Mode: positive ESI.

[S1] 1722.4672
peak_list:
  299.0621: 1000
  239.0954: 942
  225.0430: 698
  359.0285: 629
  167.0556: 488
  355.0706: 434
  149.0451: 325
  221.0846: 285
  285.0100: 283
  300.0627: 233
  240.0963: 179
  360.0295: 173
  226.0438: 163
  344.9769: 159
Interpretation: Reads as siloxane background ion. RT = 0.1 min

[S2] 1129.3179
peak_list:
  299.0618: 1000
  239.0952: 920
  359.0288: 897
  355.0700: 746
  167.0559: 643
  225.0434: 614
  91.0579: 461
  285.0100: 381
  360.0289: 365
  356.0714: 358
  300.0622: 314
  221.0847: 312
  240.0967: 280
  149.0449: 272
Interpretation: Reads as siloxane background ion. RT = 0.3 min

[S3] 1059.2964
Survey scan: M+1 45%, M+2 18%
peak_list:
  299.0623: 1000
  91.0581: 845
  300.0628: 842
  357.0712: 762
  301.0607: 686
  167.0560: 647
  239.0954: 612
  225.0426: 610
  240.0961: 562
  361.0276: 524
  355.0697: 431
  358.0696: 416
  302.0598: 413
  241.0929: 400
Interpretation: Formula: undetermined. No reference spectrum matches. RT = 0.8 min

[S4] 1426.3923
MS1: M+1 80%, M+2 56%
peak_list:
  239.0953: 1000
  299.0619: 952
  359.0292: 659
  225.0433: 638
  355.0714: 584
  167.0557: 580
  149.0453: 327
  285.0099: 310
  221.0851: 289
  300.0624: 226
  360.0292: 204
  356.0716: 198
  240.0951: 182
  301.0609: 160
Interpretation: Reads as siloxane background ion. RT = 1.0 min

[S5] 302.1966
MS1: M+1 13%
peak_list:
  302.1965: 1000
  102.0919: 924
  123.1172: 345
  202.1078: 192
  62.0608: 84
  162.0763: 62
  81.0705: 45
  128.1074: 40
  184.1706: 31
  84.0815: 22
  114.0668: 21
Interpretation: Tentatively CC1(C)CC(OC(=O)CCC(=O)O)CC(C)(C)N1CCO or a related isomer (C15H27NO5, [M+H]+). RT = 1.2 min.
Possible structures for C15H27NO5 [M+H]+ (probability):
  CC1(C)CC(O)CC(C)(C)N1CCOC(=O)CCC(=O)O (0.30)
  CC1(C)CC(OC(=O)CCC(=O)O)CC(C)(C)N1CCO (0.30)
  other (0.40)
Peak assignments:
  62.0608 C2H8NO+
  81.0705 C6H9+
  102.0919 C5H12NO+
  123.1172 C9H15+ (loss of C6H13NO5)
  128.1074 C7H14NO+ (loss of C8H14O4)
  162.0763 C6H12NO4+ (loss of C9H16O)
  202.1078 C9H16NO4+ (loss of C6H12O)
  302.1965 precursor

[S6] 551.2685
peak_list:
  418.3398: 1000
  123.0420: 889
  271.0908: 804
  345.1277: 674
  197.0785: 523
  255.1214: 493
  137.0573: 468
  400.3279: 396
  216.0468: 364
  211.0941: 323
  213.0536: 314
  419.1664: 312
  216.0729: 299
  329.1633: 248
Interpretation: Formula: undetermined. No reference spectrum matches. The spectrum may be mixed. RT = 1.2 min

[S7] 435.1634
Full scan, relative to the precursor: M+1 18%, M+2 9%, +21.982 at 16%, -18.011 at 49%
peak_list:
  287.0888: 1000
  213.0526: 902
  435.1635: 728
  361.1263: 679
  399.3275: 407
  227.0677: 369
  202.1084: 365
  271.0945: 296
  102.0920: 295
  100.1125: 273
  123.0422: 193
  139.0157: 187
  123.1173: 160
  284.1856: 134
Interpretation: Low-mass fragments fit 123.1173 C9H15+, 102.0920 C5H12NO+, 100.1125 C6H14N+. Formula: undetermined. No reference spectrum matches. RT = 1.2 min

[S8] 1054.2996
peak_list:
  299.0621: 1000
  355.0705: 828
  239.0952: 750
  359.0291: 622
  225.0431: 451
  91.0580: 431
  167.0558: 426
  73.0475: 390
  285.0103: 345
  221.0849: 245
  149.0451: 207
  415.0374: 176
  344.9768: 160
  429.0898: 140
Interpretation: Low-mass fragments fit 149.0451 C5H9O5+. Formula: undetermined. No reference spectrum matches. RT = 1.3 min

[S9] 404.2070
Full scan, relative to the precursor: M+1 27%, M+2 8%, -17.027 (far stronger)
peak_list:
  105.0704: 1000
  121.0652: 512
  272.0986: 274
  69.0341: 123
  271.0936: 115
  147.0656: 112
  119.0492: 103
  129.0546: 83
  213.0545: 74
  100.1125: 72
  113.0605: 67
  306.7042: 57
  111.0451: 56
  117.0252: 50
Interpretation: Ion C22H30NO6+, likely [M+NH4]+ of C22H26O6; structure open. RT = 1.3 min.
Possible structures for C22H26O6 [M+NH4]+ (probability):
  Cc1ccc(C2OC3COC(c4ccc(C)cc4)OC3C(C(O)CO)O2)cc1 (0.27)
  Cc1ccc(C2OCC(C(O)C(O)C3COC(c4ccc(C)cc4)O3)O2)cc1 (0.07)
  Cc1ccccc1C1(C)OC2COC(c3ccccc3)OC2C(C(O)CO)O1 (0.04)
  Cc1ccc(C2OCC(C3OC(c4ccc(C)cc4)OC3C(O)CO)O2)cc1 (0.03)
  other (0.59)
Peak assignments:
  69.0341 C4H5O+
  105.0704 C8H9+
  111.0451 C6H7O2+
  113.0605 C6H9O2+
  119.0492 C8H7O+
  121.0652 C8H9O+
  129.0546 C6H9O3+
  147.0656 C6H11O4+

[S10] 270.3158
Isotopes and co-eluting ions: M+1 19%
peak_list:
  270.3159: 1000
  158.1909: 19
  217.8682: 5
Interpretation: Ion formula C18H40N+; adduct and structure open. This scan alone may not settle the call. RT = 1.3 min.
Peak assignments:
  158.1909 C10H24N+ (loss of C8H16)
  270.3159 precursor

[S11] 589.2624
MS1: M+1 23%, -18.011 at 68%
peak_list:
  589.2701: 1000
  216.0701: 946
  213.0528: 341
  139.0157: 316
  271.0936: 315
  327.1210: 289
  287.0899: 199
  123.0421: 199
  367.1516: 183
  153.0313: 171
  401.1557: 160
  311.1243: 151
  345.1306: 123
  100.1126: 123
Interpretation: Low-mass fragments fit 100.1126 C6H14N+. Formula: undetermined. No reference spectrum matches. RT = 1.4 min

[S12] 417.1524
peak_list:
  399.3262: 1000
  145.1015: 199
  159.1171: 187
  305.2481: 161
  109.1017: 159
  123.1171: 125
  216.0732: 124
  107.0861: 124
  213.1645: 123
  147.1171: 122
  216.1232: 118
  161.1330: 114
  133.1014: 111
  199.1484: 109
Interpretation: Low-mass fragments fit 161.1330 C12H17+, 159.1171 C12H15+, 147.1171 C11H15+, 145.1015 C11H13+, 133.1014 C10H13+, 123.1171 C9H15+, 109.1017 C8H13+, 107.0861 C8H11+. Formula: undetermined. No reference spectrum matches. The spectrum may be mixed. RT = 1.4 min

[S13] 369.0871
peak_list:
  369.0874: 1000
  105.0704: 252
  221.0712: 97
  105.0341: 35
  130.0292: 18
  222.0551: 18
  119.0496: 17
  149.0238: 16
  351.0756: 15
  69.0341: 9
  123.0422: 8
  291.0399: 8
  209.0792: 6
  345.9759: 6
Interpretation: Ion C22H13N2O4+, likely [M+H]+ of C22H12N2O4; structure open. The spectrum may be mixed. RT = 1.4 min

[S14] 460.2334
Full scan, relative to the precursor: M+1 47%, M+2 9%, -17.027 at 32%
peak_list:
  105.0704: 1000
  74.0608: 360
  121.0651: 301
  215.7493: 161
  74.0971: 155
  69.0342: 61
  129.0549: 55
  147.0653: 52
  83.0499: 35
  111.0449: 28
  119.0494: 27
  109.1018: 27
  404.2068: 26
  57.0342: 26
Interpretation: Formula candidates: C25H34NO7+, score 0.75. Assuming C25H34NO7+: fragment formulas: 147.0653 C6H11O4+, 129.0549 C6H9O3+, 121.0651 C8H9O+, 105.0704 C8H9+, 69.0342 C4H5O+. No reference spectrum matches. RT = 1.5 min

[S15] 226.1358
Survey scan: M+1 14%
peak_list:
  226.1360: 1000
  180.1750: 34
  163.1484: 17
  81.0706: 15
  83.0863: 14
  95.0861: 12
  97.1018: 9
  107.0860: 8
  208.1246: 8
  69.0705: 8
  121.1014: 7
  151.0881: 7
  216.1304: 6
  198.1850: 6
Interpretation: Low-mass fragments fit 163.1484 C12H19+, 121.1014 C9H13+, 107.0860 C8H11+, 97.1018 C7H13+, 95.0861 C7H11+, 83.0863 C6H11+, 81.0706 C6H9+, 69.0705 C5H9+. Formula: undetermined. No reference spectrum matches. RT = 1.5 min

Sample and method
Sample origin: Danio rerio
Instrument: Thermo Q Exactive HF-X Orbitrap
Study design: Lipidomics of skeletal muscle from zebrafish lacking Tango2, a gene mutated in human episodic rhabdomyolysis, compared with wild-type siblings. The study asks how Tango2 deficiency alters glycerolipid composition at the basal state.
Sample: genotype: tango2 mutant; material: muscle; method: reversed phase C18, positive/negative switching, lipidomics; time: 4 weeks; chromatography: Reversed phase; ACQUITY UPLC BEH C18 (100 x 2.1mm,1.7um)
Data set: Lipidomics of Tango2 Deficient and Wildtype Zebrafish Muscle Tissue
